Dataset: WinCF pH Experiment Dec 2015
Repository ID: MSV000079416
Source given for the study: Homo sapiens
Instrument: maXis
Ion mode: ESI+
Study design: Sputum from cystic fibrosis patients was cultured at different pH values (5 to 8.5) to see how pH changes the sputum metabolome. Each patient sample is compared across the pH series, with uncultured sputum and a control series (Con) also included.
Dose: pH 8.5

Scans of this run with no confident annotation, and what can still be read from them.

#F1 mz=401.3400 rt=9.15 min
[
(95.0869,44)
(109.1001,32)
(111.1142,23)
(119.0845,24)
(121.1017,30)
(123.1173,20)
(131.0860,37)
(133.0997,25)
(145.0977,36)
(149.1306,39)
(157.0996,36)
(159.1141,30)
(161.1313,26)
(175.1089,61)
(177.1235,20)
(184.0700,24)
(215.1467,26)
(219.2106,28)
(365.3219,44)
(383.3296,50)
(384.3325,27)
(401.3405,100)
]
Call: Precursor loses H2O to 383.3296, 2 H2O to 365.3219. Low-mass fragments fit 161.1313 C12H17+, 131.0860 C10H11+, 123.1173 C9H15+, 121.1017 C9H13+, 119.0845 C9H11+, 109.1001 C8H13+. No formula scored well. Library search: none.

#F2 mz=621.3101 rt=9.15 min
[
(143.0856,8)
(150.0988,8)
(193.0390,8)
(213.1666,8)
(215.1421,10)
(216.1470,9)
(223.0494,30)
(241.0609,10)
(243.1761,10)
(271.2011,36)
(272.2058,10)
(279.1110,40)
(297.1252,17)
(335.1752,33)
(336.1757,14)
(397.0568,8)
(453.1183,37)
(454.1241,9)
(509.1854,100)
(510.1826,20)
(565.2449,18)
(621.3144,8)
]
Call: Ion formula probably C33H51O7P2+. A better scan would help confirm this. Confidence 0.70.
Ranked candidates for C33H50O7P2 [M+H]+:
- CC(C)(C)c1ccc(OP2OCC3(CO2)COP(=O)(Oc2ccc(C(C)(C)C)cc2C(C)(C)C)OC3)c(C(C)(C)C)c1 (0.18)
- other (0.82)
Peaks:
- 143.0856 = C11H11+
- 193.0390 = C3H15O5P2+
- 215.1421 = C15H19O+
- 241.0609 = C11H14O4P+
- 279.1110 = C8H25O6P2+
- 397.0568 = C17H19O7P2+
- 453.1183 = C21H27O7P2+
- 509.1854 = C25H35O7P2+
- 565.2449 = C29H43O7P2+
- 621.3144 = C33H51O7P2+ precursor

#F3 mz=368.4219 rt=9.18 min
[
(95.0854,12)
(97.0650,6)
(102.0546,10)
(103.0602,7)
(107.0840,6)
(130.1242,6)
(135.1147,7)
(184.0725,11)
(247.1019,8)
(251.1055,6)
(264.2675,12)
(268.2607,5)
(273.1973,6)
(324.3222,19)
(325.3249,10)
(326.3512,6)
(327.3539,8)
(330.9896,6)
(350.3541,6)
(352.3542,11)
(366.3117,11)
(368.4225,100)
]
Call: Low-mass fragments fit 102.0546 C4H8NO2+, 97.0650 C6H9O+, 95.0854 C7H11+. No formula scored well. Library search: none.

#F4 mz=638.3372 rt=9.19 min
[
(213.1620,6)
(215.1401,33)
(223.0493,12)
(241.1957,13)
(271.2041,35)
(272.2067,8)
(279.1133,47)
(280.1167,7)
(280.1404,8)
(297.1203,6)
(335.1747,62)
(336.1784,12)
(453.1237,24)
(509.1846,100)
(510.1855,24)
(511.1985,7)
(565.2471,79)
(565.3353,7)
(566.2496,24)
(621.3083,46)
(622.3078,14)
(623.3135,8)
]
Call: Ion formula probably C33H54NO7P2+. Confidence 0.58.
Ranked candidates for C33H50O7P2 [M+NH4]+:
- CC(C)(C)c1ccc(OP2OCC3(CO2)COP(=O)(Oc2ccc(C(C)(C)C)cc2C(C)(C)C)OC3)c(C(C)(C)C)c1 (0.12)
- other (0.88)
Peaks:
- 213.1620 = C16H21+
- 223.0493 = C4H17O6P2+
- 241.1957 = C18H25+
- 271.2041 = C19H27O+
- 279.1133 = C15H20O3P+
- 453.1237 = C21H27O7P2+
- 509.1846 = C25H35O7P2+
- 511.1985 = C25H37O7P2+
- 565.2471 = C29H43O7P2+
- 621.3083 = C33H51O7P2+
- 622.3078 = C32H50NO7P2+

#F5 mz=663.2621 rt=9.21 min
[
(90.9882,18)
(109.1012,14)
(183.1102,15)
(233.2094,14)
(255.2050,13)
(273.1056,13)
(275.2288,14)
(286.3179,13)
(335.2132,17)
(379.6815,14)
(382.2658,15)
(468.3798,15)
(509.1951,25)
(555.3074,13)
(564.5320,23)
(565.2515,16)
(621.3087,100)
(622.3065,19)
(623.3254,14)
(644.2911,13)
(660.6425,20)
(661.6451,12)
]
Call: Low-mass fragments fit 109.1012 C8H13+. No formula scored well. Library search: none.

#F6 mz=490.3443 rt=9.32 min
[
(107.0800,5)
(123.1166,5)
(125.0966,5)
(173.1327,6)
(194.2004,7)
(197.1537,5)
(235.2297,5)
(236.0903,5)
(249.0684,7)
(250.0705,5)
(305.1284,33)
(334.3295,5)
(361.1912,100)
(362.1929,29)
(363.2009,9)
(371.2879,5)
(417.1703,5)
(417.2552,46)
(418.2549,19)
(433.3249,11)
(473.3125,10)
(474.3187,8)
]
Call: Low-mass fragments fit 173.1327 C13H17+, 123.1166 C9H15+, 107.0800 C3H11N2O2+. No formula scored well. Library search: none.

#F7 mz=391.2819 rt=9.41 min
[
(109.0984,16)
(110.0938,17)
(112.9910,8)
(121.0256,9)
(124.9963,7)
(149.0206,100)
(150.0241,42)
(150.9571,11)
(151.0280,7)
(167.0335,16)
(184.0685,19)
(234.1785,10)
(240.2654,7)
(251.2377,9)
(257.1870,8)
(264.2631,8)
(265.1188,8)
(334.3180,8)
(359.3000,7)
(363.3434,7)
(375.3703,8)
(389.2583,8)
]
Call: C24H39O4+; most likely C24H38O4 as [M+H]+. No structure assigned. Some main peaks are unassigned, so the spectrum may be mixed.

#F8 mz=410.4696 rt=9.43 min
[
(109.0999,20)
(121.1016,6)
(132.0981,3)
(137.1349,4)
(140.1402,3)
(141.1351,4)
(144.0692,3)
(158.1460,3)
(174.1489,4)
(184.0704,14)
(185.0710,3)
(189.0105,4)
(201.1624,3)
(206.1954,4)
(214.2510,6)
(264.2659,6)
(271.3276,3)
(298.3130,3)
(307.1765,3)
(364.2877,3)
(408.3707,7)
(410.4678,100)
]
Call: Low-mass fragments fit 174.1489 C9H20NO2+, 121.1016 C9H13+. No formula scored well. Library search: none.

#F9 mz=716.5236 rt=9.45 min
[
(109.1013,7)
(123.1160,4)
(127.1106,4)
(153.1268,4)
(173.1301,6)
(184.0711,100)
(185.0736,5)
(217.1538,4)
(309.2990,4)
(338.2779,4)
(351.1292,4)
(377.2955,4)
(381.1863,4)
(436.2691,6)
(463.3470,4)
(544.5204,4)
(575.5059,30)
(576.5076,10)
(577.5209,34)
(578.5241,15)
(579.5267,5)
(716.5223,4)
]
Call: Ion formula probably C39H75NO8P+. A better scan would help confirm this. Confidence 0.87.
Peaks:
- 109.1013 = C8H13+
- 127.1106 = C8H15O+
- 153.1268 = C10H17O+
- 577.5209 = C37H69O4+
- 716.5223 = C39H75NO8P+ precursor

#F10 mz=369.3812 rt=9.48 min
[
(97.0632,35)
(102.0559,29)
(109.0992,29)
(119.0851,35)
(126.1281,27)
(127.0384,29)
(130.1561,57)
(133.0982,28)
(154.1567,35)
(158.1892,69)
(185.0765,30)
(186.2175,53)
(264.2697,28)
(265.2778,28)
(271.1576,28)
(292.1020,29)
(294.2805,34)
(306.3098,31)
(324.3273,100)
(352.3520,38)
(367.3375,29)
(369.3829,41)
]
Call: Low-mass fragments fit 158.1892 C10H24N+, 126.1281 C8H16N+, 119.0851 C9H11+. No formula scored well. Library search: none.

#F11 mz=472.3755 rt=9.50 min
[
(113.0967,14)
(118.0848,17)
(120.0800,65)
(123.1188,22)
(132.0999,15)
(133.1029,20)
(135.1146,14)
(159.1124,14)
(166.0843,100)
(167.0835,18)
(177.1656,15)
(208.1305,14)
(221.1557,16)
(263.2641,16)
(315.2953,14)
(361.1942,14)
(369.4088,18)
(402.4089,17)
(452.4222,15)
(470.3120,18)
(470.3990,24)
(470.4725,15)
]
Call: Ion formula probably C30H50NO3+. Some main peaks are unassigned, so the spectrum may be mixed.

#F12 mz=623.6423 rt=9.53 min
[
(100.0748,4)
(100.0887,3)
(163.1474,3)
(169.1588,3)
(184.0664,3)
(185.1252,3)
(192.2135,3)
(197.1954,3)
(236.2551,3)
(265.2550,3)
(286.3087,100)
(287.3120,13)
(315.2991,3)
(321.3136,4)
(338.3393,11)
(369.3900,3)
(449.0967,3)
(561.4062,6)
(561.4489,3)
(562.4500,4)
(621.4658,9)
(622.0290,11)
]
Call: Tentative formulas, best first: C40H83N2O2+ (score 0.26, explains 48%). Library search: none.

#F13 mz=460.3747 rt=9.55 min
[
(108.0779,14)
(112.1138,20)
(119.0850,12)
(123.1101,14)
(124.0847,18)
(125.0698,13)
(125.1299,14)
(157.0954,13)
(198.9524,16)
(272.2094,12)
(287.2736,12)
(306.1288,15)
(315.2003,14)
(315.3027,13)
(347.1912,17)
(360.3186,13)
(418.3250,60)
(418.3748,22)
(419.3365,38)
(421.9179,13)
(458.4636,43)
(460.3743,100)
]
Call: Ion formula probably C29H50NO3+. A better scan would help confirm this. Some main peaks are unassigned, so the spectrum may be mixed.

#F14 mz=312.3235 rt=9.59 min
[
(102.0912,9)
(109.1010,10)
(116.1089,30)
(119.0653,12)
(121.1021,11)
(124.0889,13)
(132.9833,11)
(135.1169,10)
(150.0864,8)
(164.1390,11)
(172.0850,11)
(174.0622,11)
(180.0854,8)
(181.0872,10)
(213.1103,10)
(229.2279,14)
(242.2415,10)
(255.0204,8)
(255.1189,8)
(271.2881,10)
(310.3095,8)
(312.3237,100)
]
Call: Low-mass fragments fit 109.1010 C8H13+. No formula scored well. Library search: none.

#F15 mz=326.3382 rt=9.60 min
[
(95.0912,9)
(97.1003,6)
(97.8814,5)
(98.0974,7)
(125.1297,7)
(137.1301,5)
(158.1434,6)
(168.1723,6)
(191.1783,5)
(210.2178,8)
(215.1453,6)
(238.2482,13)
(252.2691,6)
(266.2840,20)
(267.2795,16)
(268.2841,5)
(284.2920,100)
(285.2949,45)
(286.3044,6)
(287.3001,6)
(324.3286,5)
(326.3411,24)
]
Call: Ion formula probably C21H44NO+. A better scan would help confirm this. Confidence 0.78.
Peaks:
- 97.1003 = C7H13+
- 252.2691 = C17H34N+
- 266.2840 = C18H36N+
- 284.2920 = C18H38NO+
- 326.3411 = C21H44NO+ precursor
